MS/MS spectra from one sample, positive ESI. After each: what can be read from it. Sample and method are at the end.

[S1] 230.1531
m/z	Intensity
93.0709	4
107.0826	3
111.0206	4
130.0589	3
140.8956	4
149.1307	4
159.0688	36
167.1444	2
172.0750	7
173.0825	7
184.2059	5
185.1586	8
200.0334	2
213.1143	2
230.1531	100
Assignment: Ion C15H20NO+, likely [M+H]+ of C15H19NO; structure open. It comes off at 4.2 min.

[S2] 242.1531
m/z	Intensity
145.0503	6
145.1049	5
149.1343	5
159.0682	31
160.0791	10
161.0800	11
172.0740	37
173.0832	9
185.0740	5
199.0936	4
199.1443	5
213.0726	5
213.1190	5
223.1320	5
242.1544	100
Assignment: Composition C16H20NO+; not identified further. It comes off at 4.2 min.

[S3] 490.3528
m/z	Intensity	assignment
89.0600	2
128.0660	2
135.1156	2	C10H15+
145.0985	3
147.1152	2
149.0946	2
161.1351	6
165.0880	2
178.1233	3
255.2118	11
256.2105	2
273.2177	15
274.2194	2
327.6831	2
383.2915	6	C26H39O2+ (C3H9NO3 lost)
384.2957	3
401.3030	2	C26H41O3+ (C3H7NO2 lost)
412.3195	13	C27H42NO2+ (C2H6O3 lost)
413.3246	4
429.1730	2
430.3320	43	C27H44NO3+ (C2H4O2 lost)
431.3343	10
432.3395	2
472.3450	9
473.3470	3
474.3252	2
488.3383	3
490.3519	100	C29H48NO5+ (precursor)
Assignment: Composition C29H48NO5+; not identified further. This scan alone may not settle the call. It comes off at 4.2 min.

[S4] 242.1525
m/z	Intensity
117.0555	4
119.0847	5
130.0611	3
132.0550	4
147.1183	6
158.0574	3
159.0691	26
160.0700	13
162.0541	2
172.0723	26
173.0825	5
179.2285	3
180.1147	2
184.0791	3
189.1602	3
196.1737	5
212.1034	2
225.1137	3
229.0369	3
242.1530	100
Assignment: Composition C16H20NO+; not identified further. This scan alone may not settle the call. It comes off at 4.2 min.

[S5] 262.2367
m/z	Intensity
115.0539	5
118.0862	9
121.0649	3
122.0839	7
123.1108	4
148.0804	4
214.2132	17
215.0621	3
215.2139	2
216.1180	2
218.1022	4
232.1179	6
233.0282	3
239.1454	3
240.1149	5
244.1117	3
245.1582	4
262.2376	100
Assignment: Composition C14H32NO3+; not identified further. This scan alone may not settle the call. It comes off at 4.2 min.

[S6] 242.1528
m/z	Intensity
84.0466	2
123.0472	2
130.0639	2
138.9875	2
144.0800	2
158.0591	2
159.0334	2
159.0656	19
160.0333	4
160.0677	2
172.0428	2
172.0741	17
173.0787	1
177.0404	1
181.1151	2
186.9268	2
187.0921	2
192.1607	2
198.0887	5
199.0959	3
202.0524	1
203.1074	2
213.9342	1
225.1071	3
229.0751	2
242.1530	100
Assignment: Composition C16H20NO+; not identified further. This scan alone may not settle the call. It comes off at 4.2 min.

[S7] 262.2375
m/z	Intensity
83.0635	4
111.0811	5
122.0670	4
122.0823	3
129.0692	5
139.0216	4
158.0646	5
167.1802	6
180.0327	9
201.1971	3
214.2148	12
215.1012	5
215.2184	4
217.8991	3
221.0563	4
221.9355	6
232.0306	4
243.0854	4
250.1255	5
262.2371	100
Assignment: Tentative composition C14H32NO3+. This scan alone may not settle the call. It comes off at 4.2 min.

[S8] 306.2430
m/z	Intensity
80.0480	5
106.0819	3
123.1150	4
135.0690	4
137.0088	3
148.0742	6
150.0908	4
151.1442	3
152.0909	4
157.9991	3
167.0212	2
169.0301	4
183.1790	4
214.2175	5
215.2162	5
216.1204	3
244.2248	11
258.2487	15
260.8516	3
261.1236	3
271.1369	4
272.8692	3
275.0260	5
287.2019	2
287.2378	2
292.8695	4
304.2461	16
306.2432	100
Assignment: Composition C19H32NO2+; not identified further. This scan alone may not settle the call. It comes off at 4.2 min.

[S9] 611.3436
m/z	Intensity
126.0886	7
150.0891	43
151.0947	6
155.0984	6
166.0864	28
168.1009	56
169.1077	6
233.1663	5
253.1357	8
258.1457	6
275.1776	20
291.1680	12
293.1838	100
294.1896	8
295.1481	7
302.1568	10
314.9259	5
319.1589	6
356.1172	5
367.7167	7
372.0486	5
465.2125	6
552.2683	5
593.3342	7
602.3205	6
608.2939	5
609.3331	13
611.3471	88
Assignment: Low-mass fragments fit 169.1077 C7H13N4O+, 166.0864 C9H12NO2+. Tentative formulas, best first: C33H47N4O7+ (score 0.20, explains 81%). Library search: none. It comes off at 4.2 min.

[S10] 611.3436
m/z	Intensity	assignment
144.0448	4
148.0758	5	C9H10NO+
150.0914	32	C9H12NO+
166.0888	11
167.0922	6	C7H11N4O+
168.1008	67	C9H14NO2+
169.1041	10
207.0518	5
233.1651	10	C14H21N2O+
253.1405	5
259.1440	5	C15H19N2O2+
275.1765	39
291.1713	5
293.1847	100	C16H25N2O3+
294.1847	19	C20H24NO+
299.1344	4
302.1611	5
317.2343	4
341.1544	4
347.1986	5	C24H27O2+
441.2456	4
460.2328	4
466.2403	5
508.2088	4
558.9179	4
591.3001	4
609.3167	12
611.3404	53	C33H47N4O7+ (precursor)
Assignment: Ion C33H47N4O7+, likely [M+H]+ of C33H46N4O7; structure open. It comes off at 4.2 min.

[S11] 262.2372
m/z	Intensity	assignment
85.0995	4
88.0745	5	C4H10NO+ (C10H22O2 lost)
104.0706	5	C4H10NO2+ (C10H22O lost)
107.0833	3
147.0658	3
157.0735	5
158.0630	3
165.0890	3
177.0913	4
181.7922	3
194.0988	2
196.9898	4
206.0940	4
212.1021	4
213.9714	3
214.0557	3
214.2154	49	C13H28NO+ (CH4O2 lost)
215.2178	5
230.1084	3
251.2656	3
262.2374	100	C14H32NO3+ (precursor)
Assignment: Tentative composition C14H32NO3+. It comes off at 4.2 min.

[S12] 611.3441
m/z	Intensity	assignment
108.0792	7
123.0753	4
150.0896	57	C7H10N4+•
151.0946	7
161.0627	4
166.0830	5
168.1014	73	C9H14NO2+
169.1027	12
180.1017	7	C10H14NO2+
233.1608	5	C9H21N4O3+
275.1777	22	C21H23+
276.1819	12	C16H24N2O2+•
291.1324	4	C15H19N2O4+
291.1690	10	C16H23N2O3+
293.1857	100	C16H25N2O3+
294.1871	11
295.1889	6
301.1566	4
375.1780	4	C21H27O6+
393.3013	4
441.2383	4
475.2045	4
493.0230	4
544.3160	4
590.3052	14
591.3042	6
609.3184	6
611.3423	92	C33H47N4O7+ (precursor)
Assignment: Ion C33H47N4O7+, likely [M+H]+ of C33H46N4O7; structure open. It comes off at 4.2 min.

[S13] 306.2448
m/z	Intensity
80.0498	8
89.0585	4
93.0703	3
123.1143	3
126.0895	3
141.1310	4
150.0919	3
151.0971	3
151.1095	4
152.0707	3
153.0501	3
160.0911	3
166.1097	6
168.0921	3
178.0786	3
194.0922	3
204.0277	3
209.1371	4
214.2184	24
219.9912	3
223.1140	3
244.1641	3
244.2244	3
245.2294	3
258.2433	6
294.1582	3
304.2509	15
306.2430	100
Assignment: Low-mass fragments fit 152.0707 C8H10NO2+, 93.0703 C7H9+, 80.0498 C5H6N+. Formula: undetermined. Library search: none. It comes off at 4.2 min.

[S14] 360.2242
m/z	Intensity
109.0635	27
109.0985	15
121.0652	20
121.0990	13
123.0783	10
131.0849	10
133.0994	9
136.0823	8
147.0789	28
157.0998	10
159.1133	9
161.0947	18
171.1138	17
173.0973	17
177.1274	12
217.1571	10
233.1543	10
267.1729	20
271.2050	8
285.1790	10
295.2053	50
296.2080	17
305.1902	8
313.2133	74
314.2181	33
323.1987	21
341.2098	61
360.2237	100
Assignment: Low-mass fragments fit 131.0849 C10H11+, 121.0652 C8H9O+. Formula: undetermined. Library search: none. It comes off at 4.2 min.

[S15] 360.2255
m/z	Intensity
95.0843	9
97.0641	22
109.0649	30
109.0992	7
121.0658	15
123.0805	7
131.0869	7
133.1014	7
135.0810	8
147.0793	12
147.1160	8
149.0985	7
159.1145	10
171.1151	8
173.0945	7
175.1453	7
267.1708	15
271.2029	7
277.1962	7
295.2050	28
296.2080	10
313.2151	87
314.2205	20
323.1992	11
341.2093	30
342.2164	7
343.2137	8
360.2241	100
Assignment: Low-mass fragments fit 147.1160 C11H15+, 133.1014 C10H13+, 123.0805 C8H11O+, 109.0649 C7H9O+. Formula: undetermined. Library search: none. It comes off at 4.3 min.

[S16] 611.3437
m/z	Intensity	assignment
108.0786	7
148.0723	14
150.0935	33
151.0919	15
155.0112	6
168.1004	100
215.1127	7	C8H15N4O3+
221.1336	8
253.1443	9	C15H17N4+
268.1074	6	C15H14N3O2+
271.1397	7	C11H19N4O4+
275.1754	21	C16H23N2O2+
276.1740	9	C20H22N+
282.1467	6
288.6882	6
293.1872	79	C19H23N3+•
294.1940	12	C16H26N2O3+•
301.1533	8	C17H21N2O3+
381.2110	9	C18H29N4O5+
418.0771	7
430.2032	10
504.2758	12
519.8110	7
548.1824	8
600.8361	7
608.3460	7
609.3185	11
611.3419	66	C33H47N4O7+ (precursor)
Assignment: Ion C33H47N4O7+, likely [M+H]+ of C33H46N4O7; structure open. This scan alone may not settle the call. It comes off at 4.3 min.

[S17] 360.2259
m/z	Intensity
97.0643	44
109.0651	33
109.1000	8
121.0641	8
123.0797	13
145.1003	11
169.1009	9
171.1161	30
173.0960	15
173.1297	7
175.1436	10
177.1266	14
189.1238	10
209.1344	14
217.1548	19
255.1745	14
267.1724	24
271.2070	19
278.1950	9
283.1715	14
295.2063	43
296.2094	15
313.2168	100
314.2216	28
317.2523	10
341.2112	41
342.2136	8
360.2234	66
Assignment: Low-mass fragments fit 171.1161 C13H15+, 145.1003 C11H13+, 109.0651 C7H9O+. Formula: undetermined. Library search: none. It comes off at 4.3 min.

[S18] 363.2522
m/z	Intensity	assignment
107.0873	6
119.0857	13	C9H11+
121.0998	7
133.1012	7	C10H13+
145.0995	14
147.1156	10	C11H15+
149.1335	10
161.1288	9
169.1014	7	C13H13+ (C9H22O4 lost)
171.1182	9
173.1326	20	C13H17+ (C9H18O4 lost)
175.1481	7	C13H19+ (C9H16O4 lost)
185.1342	8
187.1475	9	C14H19+ (C8H16O4 lost)
199.1466	10	C15H19+ (C7H16O4 lost)
220.1128	5
271.2081	7
273.2170	9
281.2251	15	C21H29+ (CH6O4 lost)
299.2362	61	C21H31O+ (CH2O2 + H2O lost)
300.2373	6
317.2443	57
318.2503	14
328.2318	9
345.2421	100	C22H33O3+ (H2O lost)
346.2437	37
361.2347	11
363.2523	33	C22H35O4+ (precursor)
Assignment: Composition C22H35O4+; not identified further. This scan alone may not settle the call. It comes off at 4.3 min.

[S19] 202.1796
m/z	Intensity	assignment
85.0433	8
90.0544	8	C3H8NO2+ (C8H16 lost)
156.1711	5
161.0219	8
172.0676	10
174.1854	17	C10H24NO+ (CO lost)
184.1698	39	C11H22NO+ (H2O lost)
184.2086	13
202.1781	100	C11H24NO2+ (precursor)
Assignment: Ion C11H24NO2+, likely [M+H]+ of C11H23NO2; structure open. It comes off at 4.3 min.
Ranked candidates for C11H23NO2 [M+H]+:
- 11-aminoundecanoicacid, NCCCCCCCCCCC(=O)O, p=0.18
- something else, p=0.82

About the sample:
Organism or sample type: Homo sapiens
Instrument: maXis impact HD
Sample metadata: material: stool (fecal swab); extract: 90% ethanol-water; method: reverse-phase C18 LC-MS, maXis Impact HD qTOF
Data set: American Gut Phase 1 - Metabolomics
Accession: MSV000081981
